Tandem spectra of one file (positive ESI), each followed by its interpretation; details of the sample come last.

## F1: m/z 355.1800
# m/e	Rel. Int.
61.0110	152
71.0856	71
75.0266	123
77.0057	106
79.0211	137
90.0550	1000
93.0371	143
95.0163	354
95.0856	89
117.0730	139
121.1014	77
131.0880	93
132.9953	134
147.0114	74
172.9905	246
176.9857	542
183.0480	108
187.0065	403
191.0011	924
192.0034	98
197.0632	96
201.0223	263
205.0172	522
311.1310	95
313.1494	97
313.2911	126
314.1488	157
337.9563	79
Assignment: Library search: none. No confident formula. Small ions: 121.1014 C9H13+, 95.0856 C7H11+, 90.0550 C3H8NO2+, 71.0856 C5H11+. Eluted at 462 s.

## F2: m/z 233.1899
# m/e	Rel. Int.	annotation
57.0704	29	C4H9+
84.9410	27
85.9952	24
121.8965	22
133.1012	29	C10H13+
139.8869	24
210.9498	23
217.1581	154	C15H21O+ (loss of CH4)
233.1901	1000	C16H25O+ (precursor)
Assignment: Tentative composition C16H25O+. This spectrum alone may not be enough to confirm it. Confidence 0.83. Eluted at 392 s.
Possible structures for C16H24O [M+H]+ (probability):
- 22% 1-(3,5-ditert-butylphenyl)ethanone, CC(=O)c1cc(C(C)(C)C)cc(C(C)(C)C)c1
- 78% not listed

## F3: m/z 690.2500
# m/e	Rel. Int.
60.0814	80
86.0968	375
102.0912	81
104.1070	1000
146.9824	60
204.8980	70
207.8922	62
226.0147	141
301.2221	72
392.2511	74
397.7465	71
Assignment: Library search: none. No confident formula. Small ions: 104.1070 C5H14NO+, 102.0912 C5H12NO+, 86.0968 C5H12N+, 60.0814 C3H10N+. Commonly read as 104.1070 (choline), 86.0968 (leucine or isoleucine immonium), though other structures fit. Eluted at 362 s.

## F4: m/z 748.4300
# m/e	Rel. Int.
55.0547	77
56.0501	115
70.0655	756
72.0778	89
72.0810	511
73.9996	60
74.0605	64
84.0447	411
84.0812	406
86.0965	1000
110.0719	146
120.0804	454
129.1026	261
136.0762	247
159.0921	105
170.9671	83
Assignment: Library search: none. No confident formula. Small ions: 159.0921 C10H11N2+, 136.0762 C8H10NO+, 129.1026 C6H13N2O+, 120.0804 C8H10N+, 86.0965 C5H12N+, 84.0812 C5H10N+, 84.0447 C4H6NO+, 74.0605 C3H8NO+, 72.0810 C4H10N+, 70.0655 C4H8N+, 56.0501 C3H6N+, 55.0547 C4H7+. Commonly read as 136.0762 (tyrosine immonium), 120.0804 (phenylalanine immonium), 86.0965 (leucine or isoleucine immonium), though other structures fit. Eluted at 291 s.

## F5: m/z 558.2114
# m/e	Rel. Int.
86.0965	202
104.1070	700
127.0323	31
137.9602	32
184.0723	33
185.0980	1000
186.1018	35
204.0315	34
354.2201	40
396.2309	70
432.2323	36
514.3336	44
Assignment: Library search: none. No confident formula. Small ions: 104.1070 C5H14NO+, 86.0965 C5H12N+. Commonly read as 104.1070 (choline), though other structures fit. Eluted at 361 s.

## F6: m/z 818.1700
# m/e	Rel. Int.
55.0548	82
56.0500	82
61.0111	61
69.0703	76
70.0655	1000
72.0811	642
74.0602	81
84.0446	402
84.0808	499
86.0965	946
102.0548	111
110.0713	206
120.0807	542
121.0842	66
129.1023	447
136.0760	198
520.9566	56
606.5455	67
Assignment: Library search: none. No confident formula. Small ions: 136.0760 C8H10NO+, 129.1023 C6H13N2O+, 120.0807 C8H10N+, 110.0713 C5H8N3+, 102.0548 C4H8NO2+, 86.0965 C5H12N+, 84.0808 C5H10N+, 84.0446 C4H6NO+, 74.0602 C3H8NO+, 72.0811 C4H10N+, 70.0655 C4H8N+, 69.0703 C5H9+, 56.0500 C3H6N+, 55.0548 C4H7+. Commonly read as 136.0760 (tyrosine immonium), 120.0807 (phenylalanine immonium), 110.0713 (histidine immonium), though other structures fit. Eluted at 295 s.

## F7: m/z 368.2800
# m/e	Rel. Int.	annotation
85.0286	1000	C4H5O2+
107.9163	57
131.0358	53
171.0537	66
173.0533	55
207.1740	101	C14H23O+
253.8298	64
286.2744	65	C17H36NO2+ (loss of C4H2O2)
304.8217	77
309.2055	318	C18H29O4+ (loss of C3H9N)
368.2800	336	C21H38NO4+ (precursor)
Assignment: Tentative composition C21H38NO4+. Class: Fatty Acyls. Confidence 0.88. Eluted at 345 s.

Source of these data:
Organism: Mus musculus
MS platform: Q Exactive
Preparation in this study: Tissue extracted with methanol-water (1:1), sulfamethoxine internal standard; reverse phase C18 LC-MS/MS on Q Exactive, positive electrospray ionization.
Sample metadata: material: kidney; method: C18 reverse phase, positive ESI, Q Exactive; extract: methanol-water (1:1); sex: female
Dataset: ABX 3D Mouse Plates 17-21
